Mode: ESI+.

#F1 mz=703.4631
strong (>30%): 703.463 [precursor]
medium (5-30%): 135.083 184.133 [C10H18NO2+] 194.117 [C11H16NO2+] 195.124 212.132 219.222 220.160 220.184 228.157 [C12H22NO3+] 238.183 [C14H24NO2+] 246.175 297.217 [C16H29N2O3+] 325.208 381.261 449.299 450.303 456.306 457.313 494.331 590.384 701.445
Call: Tentative composition C38H63N4O8+. (p = 0.58). RT = 417 s

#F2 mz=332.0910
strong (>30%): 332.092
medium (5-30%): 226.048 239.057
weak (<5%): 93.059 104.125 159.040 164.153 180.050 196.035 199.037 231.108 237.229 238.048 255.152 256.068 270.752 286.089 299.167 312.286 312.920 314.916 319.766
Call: Tentative composition C20H14NO4+. RT = 424 s

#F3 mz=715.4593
strong (>30%): 715.459 [precursor]
medium (5-30%): 602.378 603.378
weak (<5%): 143.089 161.004 226.949 242.935 292.181 333.175 376.323 [C24H42NO2+] 424.896 425.234 505.324 582.874 583.293 600.362 600.926 604.384 611.831 615.416 683.294 713.451
Call: C37H64N4NaO8+; most likely C37H64N4O8 as [M+Na]+. No structure assigned. This scan alone may not settle the call. (p = 0.77). RT = 462 s.
Ranked candidates for C37H64N4O8 [M+Na]+: Veraguamide I, (rel)-, CCCCCC1OC(=O)C(C(C)C)N(C)C(=O)C2CCCN2C(=O)C(C(C)CC)OC(=O)C(C(C)C)N(C)C(=O)C(C(C)C)N=C(O)C1C (35%); CCCCCCC1OC(=O)C(C(C)C)N(C)C(=O)C2CCCN2C(=O)C(C(C)C)OC(=O)C(C(C)C)N(C)C(=O)C(C(C)C)NC(=O)C1C (in silico) (3%); not listed (62%)

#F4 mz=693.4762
strong (>30%): 693.475
medium (5-30%): 139.110 170.115 180.101 [C10H14NO2+] 181.110 181.131 [C5H17N4O3+] 181.163 194.117 [C11H16NO2+] 198.111 [C10H16NO3+] 210.138 212.134 214.142 [C11H20NO3+] 216.127 284.222 [C16H30NO3+] 311.197 312.195 355.279 442.292 514.384 574.715 580.395 665.485 [C36H65N4O7+ loss of CO]
Call: C37H65N4O8+; most likely C37H64N4O8 as [M+H]+. No structure assigned. Likely class: Peptidomimetics. This ion alone may not settle the call. (p = 0.87). RT = 463 s

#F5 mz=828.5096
strong (>30%): 452.216 648.358 651.333 708.359 715.401 825.967 828.504 [precursor]
medium (5-30%): 177.064 218.118 [C13H16NO2+] 280.150 291.152 452.305 524.231 646.372 693.374 709.369 709.450 727.497 733.417 781.667 811.500 824.287
Call: C42H71N5NaO10+; most likely C42H71N5O10 as [M+Na]+. No structure assigned. Likely class: Peptidomimetics. This ion alone may not settle the call. (p = 0.75). RT = 465 s

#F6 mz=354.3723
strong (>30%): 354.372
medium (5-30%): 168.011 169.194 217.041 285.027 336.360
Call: Tentative composition C23H48NO+. RT = 739 s

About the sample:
Organism: Cyanobacteria
Instrument: maXis
Preparation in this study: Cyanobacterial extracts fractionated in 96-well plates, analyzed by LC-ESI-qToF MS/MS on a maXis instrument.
Sample: method: LC-ESI-qToF MS/MS, maXis
Title: Cyanobacteria
